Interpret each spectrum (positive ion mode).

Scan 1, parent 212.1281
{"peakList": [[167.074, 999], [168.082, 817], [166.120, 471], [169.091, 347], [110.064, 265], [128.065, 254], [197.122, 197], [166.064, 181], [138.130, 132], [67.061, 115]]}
Tentative composition C11H18NO3+. This ion alone may not settle the call. Some main peaks are unassigned, so the spectrum may be mixed. Retention 14.2 min.

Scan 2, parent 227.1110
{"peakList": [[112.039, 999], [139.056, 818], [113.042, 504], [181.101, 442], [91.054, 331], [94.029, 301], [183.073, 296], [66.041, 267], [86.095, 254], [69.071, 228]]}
Tentative composition C11H16NO4+. What was isolated is the M+1 isotope of that ion. Retention 14.2 min.

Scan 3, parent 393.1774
{"peakList": [[393.180, 999, "precursor"], [196.079, 886], [144.103, 532, "C7H14NO2+"], [70.068, 381], [114.055, 297, "C5H8NO2+"], [262.174, 287], [150.027, 279], [120.081, 277], [152.109, 232, "C6H15FNO2+"], [149.017, 216]]}
Tentative composition C21H24F3N2O2+. (p = 0.66). Retention 14.2 min.

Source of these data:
Source given for the study: vinegar
Acquired on: Agilent 5977B,  TripleTOF5600
Material: commercial vinegar
Title: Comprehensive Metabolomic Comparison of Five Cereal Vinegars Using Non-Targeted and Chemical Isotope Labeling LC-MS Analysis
